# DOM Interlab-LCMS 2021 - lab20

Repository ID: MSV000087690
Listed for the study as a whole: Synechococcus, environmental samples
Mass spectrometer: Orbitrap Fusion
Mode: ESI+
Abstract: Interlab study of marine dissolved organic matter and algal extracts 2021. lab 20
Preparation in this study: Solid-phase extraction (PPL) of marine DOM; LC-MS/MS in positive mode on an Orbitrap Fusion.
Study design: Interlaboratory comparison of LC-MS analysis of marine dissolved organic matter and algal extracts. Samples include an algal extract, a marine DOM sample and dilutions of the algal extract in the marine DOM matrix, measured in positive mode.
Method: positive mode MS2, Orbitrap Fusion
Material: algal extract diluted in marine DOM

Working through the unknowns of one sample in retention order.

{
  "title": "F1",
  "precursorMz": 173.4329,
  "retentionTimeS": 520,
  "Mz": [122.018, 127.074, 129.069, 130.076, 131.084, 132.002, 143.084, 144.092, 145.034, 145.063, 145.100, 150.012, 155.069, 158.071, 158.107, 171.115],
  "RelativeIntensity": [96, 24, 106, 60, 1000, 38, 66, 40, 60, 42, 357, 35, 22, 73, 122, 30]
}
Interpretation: Unknown.

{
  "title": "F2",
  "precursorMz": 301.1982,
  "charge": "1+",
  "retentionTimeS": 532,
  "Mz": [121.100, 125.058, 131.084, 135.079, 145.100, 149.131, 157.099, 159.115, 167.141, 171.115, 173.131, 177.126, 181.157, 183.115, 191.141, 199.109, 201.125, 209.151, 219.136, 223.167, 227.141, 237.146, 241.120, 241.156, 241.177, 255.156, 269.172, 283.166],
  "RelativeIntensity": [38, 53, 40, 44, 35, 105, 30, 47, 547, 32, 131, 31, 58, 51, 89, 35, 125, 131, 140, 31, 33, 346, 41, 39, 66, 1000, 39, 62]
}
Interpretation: C16H29O5+; most likely C16H28O5 as [M+H]+. No structure assigned. (p = 0.85).
Peaks:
  255.156 C14H23O4+
  241.177 C14H25O3+
  237.146 C14H21O3+
  219.136 C14H19O2+
  209.151 C13H21O2+
  201.125 C14H17O+
  191.141 C13H19O+
  183.115 C14H15+
  181.157 C12H21O+
  173.131 C13H17+
  167.141 C11H19O+
  159.115 C12H15+
  149.131 C11H17+
  135.079 C9H11O+
  131.084 C10H11+
  125.058 C7H9O2+

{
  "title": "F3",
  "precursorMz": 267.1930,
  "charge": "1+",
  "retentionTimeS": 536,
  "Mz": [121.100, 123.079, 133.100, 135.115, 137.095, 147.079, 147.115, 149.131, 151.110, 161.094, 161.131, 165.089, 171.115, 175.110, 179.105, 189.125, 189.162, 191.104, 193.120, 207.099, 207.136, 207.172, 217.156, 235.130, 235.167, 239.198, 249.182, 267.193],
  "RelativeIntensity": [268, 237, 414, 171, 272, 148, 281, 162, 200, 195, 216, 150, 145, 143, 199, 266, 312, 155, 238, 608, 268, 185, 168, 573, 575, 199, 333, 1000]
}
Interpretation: The ion is C16H27O3+. (p = 1.00).
Peaks:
  267.193 C16H27O3+ precursor
  249.182 C16H25O2+
  239.198 C15H27O2+
  235.167 C15H23O2+
  217.156 C15H21O+
  207.172 C14H23O+
  207.136 C13H19O2+
  193.120 C12H17O2+
  189.162 C14H21+
  189.125 C13H17O+
  179.105 C11H15O2+
  171.115 C13H15+
  165.089 C10H13O2+
  161.131 C12H17+
  151.110 C10H15O+
  149.131 C11H17+
  147.115 C11H15+
  137.095 C9H13O+
  135.115 C10H15+
  133.100 C10H13+
  123.079 C8H11O+
  121.100 C9H13+

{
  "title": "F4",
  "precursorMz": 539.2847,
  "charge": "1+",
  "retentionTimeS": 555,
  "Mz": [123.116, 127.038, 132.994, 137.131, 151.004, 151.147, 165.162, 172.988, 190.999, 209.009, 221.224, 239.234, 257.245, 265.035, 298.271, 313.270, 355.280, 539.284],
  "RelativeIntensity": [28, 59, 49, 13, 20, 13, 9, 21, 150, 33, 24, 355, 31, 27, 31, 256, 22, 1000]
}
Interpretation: Ranked ion formulas (unconfirmed): C26H43N4O6S+ (score 0.47, explains 100%). Small ions: 127.038 C6H7O3+, 123.116 C9H15+.

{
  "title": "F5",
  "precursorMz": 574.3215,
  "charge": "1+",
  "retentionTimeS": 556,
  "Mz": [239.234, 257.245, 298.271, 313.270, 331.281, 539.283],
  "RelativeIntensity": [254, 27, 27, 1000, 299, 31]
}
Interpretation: Tentatively the lipid SQMG 16:0 (C25H48O11S, [M+NH4]+). (p = 0.52).
Peaks:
  331.281 C19H39O4+
  313.270 C19H37O3+
  239.234 C16H31O+

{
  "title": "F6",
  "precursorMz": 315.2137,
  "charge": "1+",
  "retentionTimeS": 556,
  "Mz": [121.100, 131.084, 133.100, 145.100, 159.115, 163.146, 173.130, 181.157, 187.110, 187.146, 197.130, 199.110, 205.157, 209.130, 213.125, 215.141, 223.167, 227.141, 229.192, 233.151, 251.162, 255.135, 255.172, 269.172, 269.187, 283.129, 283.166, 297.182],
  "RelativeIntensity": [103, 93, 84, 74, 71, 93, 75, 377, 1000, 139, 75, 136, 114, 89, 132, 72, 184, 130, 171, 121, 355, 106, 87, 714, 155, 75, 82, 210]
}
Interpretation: C17H31O5+; most likely C17H30O5 as [M+H]+. No structure assigned. (p = 0.87).
Peaks:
  269.172 C15H25O4+
  251.162 C15H23O3+
  233.151 C15H21O2+
  227.141 C16H19O+
  223.167 C14H23O2+
  215.141 C15H19O+
  213.125 C15H17O+
  205.157 C14H21O+
  199.110 C14H15O+
  197.130 C15H17+
  187.146 C14H19+
  181.157 C12H21O+
  173.130 C13H17+
  163.146 C12H19+
  159.115 C12H15+
  145.100 C11H13+
  133.100 C10H13+
  131.084 C10H11+
  121.100 C9H13+

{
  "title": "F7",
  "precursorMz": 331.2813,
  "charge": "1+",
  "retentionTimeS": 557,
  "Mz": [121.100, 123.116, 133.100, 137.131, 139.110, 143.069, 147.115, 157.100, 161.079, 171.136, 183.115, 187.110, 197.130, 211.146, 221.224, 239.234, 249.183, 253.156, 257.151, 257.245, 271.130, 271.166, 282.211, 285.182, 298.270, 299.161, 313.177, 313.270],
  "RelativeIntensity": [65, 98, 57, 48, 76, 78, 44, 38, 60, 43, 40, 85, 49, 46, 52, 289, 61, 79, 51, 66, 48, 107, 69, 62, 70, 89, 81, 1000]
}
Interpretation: C19H39O4+; most likely C19H38O4 as [M+H]+. No structure assigned. (p = 0.90).
Peaks:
  313.270 C19H37O3+
  257.245 C16H33O2+
  239.234 C16H31O+
  221.224 C16H29+
  171.136 C10H19O2+
  161.079 C7H13O4+
  147.115 C11H15+
  143.069 C7H11O3+
  139.110 C9H15O+
  137.131 C10H17+
  133.100 C10H13+
  123.116 C9H15+
  121.100 C9H13+

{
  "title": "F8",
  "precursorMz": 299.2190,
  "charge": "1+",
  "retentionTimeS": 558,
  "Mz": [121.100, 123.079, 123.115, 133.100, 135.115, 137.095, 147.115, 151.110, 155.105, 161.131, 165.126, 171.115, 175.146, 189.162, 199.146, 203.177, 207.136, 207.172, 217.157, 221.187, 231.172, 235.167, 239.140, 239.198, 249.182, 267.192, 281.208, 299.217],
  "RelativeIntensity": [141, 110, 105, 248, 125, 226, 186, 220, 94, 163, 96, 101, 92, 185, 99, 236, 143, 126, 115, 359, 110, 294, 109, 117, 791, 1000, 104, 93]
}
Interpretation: Tentatively the lipid FA 16:2;O2 methyl ester (C17H30O4, [M+H]+). (p = 0.54).
Peaks:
  299.217 C17H31O4+ precursor
  281.208 C17H29O3+
  267.192 C16H27O3+
  249.182 C16H25O2+
  239.198 C15H27O2+
  235.167 C15H23O2+
  231.172 C16H23O+
  221.187 C15H25O+
  217.157 C15H21O+
  207.172 C14H23O+
  203.177 C15H23+
  199.146 C15H19+
  189.162 C14H21+
  165.126 C11H17O+
  161.131 C12H17+
  155.105 C9H15O2+
  151.110 C10H15O+
  147.115 C11H15+
  137.095 C9H13O+
  135.115 C10H15+
  133.100 C10H13+
  123.115 C9H15+
  123.079 C8H11O+
  121.100 C9H13+

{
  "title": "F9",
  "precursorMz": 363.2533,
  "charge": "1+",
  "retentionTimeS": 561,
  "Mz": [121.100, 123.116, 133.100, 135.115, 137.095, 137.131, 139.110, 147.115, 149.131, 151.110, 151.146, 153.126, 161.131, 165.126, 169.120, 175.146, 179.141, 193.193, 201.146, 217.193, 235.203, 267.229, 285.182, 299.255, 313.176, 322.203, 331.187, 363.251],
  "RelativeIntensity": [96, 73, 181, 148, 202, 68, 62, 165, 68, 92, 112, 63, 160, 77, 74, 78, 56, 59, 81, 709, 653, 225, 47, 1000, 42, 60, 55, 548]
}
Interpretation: Ion formula probably C19H39O4S+. Another ion of the same compound would help confirm this. (p = 0.69).
Peaks:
  363.251 C19H39O4S+ precursor
  299.255 C18H35O3+
  267.229 C17H31O2+
  235.203 C16H27O+
  217.193 C16H25+
  201.146 C11H21O3+
  193.193 C14H25+
  179.141 C12H19O+
  175.146 C13H19+
  169.120 C10H17O2+
  165.126 C11H17O+
  161.131 C12H17+
  153.126 C10H17O+
  151.146 C11H19+
  151.110 C10H15O+
  149.131 C11H17+
  147.115 C11H15+
  139.110 C9H15O+
  137.131 C10H17+
  137.095 C9H13O+
  135.115 C10H15+
  133.100 C10H13+
  123.116 C9H15+
  121.100 C9H13+

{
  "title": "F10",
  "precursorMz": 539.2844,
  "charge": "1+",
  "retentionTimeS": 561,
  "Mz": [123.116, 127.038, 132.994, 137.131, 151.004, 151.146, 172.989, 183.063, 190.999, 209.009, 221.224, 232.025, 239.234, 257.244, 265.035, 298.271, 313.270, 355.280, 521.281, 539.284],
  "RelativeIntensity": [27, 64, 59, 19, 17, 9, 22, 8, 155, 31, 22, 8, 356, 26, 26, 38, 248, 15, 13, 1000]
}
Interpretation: Ranked ion formulas (unconfirmed): C26H43N4O6S+ (score 0.16, explains 97%). Small ions: 137.131 C10H17+, 127.038 C6H7O3+, 123.116 C9H15+.

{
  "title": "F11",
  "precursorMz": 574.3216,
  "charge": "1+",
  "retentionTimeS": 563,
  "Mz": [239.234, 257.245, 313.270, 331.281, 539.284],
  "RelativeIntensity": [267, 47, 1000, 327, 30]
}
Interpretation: Tentatively the lipid SQMG 16:0 (C25H48O11S, [M+NH4]+). (p = 0.52).
Peaks:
  331.281 C19H39O4+
  313.270 C19H37O3+
  257.245 C16H33O2+
  239.234 C16H31O+

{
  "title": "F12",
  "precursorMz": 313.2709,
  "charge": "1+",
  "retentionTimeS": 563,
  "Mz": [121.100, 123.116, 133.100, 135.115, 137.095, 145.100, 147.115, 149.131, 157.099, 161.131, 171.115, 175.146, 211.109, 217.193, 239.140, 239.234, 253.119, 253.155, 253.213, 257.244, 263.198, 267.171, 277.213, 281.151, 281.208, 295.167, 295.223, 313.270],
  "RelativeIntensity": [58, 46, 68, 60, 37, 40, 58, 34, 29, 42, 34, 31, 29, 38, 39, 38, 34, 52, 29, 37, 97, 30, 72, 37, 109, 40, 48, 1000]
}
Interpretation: Ion formula probably C19H37O3+. This spectrum alone may not be enough to confirm it.

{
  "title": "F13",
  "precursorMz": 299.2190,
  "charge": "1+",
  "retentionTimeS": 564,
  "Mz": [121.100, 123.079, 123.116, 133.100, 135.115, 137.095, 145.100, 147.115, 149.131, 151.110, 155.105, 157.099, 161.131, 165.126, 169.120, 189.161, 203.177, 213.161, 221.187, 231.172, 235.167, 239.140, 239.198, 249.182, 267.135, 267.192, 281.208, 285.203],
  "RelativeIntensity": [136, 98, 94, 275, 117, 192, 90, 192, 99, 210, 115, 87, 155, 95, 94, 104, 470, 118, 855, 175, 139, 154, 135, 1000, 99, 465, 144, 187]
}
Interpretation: Tentatively the lipid FA 16:2;O2 methyl ester (C17H30O4, [M+H]+). (p = 0.55).
Peaks:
  285.203 C16H29O4+
  281.208 C17H29O3+
  267.192 C16H27O3+
  249.182 C16H25O2+
  239.198 C15H27O2+
  235.167 C15H23O2+
  231.172 C16H23O+
  221.187 C15H25O+
  213.161 C16H21+
  203.177 C15H23+
  189.161 C14H21+
  169.120 C10H17O2+
  165.126 C11H17O+
  161.131 C12H17+
  157.099 C12H13+
  155.105 C9H15O2+
  151.110 C10H15O+
  149.131 C11H17+
  147.115 C11H15+
  145.100 C11H13+
  137.095 C9H13O+
  135.115 C10H15+
  133.100 C10H13+
  123.116 C9H15+
  123.079 C8H11O+
  121.100 C9H13+

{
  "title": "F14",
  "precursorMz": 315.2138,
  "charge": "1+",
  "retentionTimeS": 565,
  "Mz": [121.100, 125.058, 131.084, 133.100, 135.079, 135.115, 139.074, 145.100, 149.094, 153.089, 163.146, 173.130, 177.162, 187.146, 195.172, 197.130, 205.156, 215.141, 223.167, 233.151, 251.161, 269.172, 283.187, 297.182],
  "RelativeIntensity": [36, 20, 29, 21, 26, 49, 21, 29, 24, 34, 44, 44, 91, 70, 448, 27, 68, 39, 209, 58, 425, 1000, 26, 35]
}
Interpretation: C17H31O5+; most likely C17H30O5 as [M+H]+. No structure assigned. (p = 0.88).
Peaks:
  269.172 C15H25O4+
  251.161 C15H23O3+
  233.151 C15H21O2+
  223.167 C14H23O2+
  205.156 C14H21O+
  195.172 C13H23O+
  187.146 C14H19+
  177.162 C13H21+
  173.130 C13H17+
  163.146 C12H19+
  135.115 C10H15+

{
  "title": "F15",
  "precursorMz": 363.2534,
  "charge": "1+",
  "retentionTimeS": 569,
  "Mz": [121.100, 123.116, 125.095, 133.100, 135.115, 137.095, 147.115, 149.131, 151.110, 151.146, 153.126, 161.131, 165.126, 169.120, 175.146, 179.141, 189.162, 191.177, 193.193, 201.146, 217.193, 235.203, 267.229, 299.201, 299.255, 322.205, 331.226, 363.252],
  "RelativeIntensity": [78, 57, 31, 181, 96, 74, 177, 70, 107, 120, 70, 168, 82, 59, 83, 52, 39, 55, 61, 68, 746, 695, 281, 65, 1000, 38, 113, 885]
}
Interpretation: Ion formula probably C19H39O4S+. Another ion of the same compound would help confirm this. (p = 0.71).
Peaks:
  363.252 C19H39O4S+ precursor
  331.226 C18H35O3S+
  299.255 C18H35O3+
  299.201 C17H31O2S+
  267.229 C17H31O2+
  235.203 C16H27O+
  217.193 C16H25+
  201.146 C11H21O3+
  193.193 C14H25+
  191.177 C14H23+
  179.141 C12H19O+
  175.146 C13H19+
  169.120 C10H17O2+
  165.126 C11H17O+
  161.131 C12H17+
  153.126 C10H17O+
  151.146 C11H19+
  151.110 C10H15O+
  149.131 C11H17+
  147.115 C11H15+
  137.095 C9H13O+
  135.115 C10H15+
  133.100 C10H13+
  123.116 C9H15+
  121.100 C9H13+

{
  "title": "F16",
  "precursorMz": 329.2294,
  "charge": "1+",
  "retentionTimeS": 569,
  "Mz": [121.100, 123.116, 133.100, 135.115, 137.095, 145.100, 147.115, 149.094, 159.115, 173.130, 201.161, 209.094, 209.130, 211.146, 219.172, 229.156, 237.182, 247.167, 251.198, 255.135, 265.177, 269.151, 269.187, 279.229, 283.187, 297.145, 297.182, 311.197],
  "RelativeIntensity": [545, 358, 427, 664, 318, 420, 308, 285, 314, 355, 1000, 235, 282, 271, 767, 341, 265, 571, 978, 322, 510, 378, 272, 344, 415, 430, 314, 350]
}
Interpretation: C18H33O5+; most likely C18H32O5 as [M+H]+. No structure assigned. (p = 0.85).
Peaks:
  283.187 C16H27O4+
  265.177 C16H25O3+
  251.198 C16H27O2+
  247.167 C16H23O2+
  237.182 C15H25O2+
  229.156 C16H21O+
  219.172 C15H23O+
  211.146 C16H19+
  201.161 C15H21+
  173.130 C13H17+
  159.115 C12H15+
  149.094 C10H13O+
  147.115 C11H15+
  145.100 C11H13+
  137.095 C9H13O+
  135.115 C10H15+
  133.100 C10H13+
  123.116 C9H15+
  121.100 C9H13+

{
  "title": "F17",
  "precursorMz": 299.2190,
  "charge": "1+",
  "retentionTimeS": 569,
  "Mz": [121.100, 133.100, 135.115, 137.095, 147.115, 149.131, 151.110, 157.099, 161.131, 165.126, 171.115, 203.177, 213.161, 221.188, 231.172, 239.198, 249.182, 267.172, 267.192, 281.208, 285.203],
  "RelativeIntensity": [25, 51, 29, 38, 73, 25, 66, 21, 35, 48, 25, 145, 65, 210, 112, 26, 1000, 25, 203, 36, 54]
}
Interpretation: Tentatively the lipid FA 16:2;O2 methyl ester (C17H30O4, [M+H]+). (p = 0.54).
Peaks:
  285.203 C16H29O4+
  267.192 C16H27O3+
  249.182 C16H25O2+
  231.172 C16H23O+
  221.188 C15H25O+
  213.161 C16H21+
  203.177 C15H23+
  165.126 C11H17O+
  151.110 C10H15O+
  147.115 C11H15+
  133.100 C10H13+

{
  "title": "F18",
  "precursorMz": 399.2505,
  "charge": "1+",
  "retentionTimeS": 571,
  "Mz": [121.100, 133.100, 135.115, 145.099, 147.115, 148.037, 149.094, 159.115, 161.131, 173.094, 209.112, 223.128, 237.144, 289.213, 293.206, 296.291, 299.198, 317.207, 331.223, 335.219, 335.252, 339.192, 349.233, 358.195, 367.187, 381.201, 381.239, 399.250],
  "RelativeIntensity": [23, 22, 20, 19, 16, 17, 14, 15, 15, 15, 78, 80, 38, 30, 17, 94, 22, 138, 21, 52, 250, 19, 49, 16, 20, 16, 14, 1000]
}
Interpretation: Small ions: 161.131 C12H17+, 159.115 C12H15+, 149.094 C10H13O+, 147.115 C11H15+, 145.099 C11H13+, 135.115 C10H15+, 133.100 C10H13+, 121.100 C9H13+.

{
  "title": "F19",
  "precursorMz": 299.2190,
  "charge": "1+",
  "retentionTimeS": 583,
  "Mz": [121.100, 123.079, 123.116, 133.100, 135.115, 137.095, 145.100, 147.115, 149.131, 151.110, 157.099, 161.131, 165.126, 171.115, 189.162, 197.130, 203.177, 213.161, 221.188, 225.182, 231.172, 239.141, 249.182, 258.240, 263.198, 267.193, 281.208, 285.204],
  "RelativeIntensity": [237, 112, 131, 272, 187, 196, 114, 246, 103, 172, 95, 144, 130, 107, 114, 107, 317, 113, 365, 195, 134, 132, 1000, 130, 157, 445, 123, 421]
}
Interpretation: Tentatively the lipid FA 16:2;O2 methyl ester (C17H30O4, [M+H]+). (p = 0.54).
Peaks:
  285.204 C16H29O4+
  281.208 C17H29O3+
  267.193 C16H27O3+
  263.198 C17H27O2+
  249.182 C16H25O2+
  231.172 C16H23O+
  225.182 C14H25O2+
  221.188 C15H25O+
  213.161 C16H21+
  203.177 C15H23+
  197.130 C15H17+
  189.162 C14H21+
  165.126 C11H17O+
  161.131 C12H17+
  157.099 C12H13+
  151.110 C10H15O+
  149.131 C11H17+
  147.115 C11H15+
  145.100 C11H13+
  137.095 C9H13O+
  135.115 C10H15+
  133.100 C10H13+
  123.116 C9H15+
  123.079 C8H11O+
  121.100 C9H13+
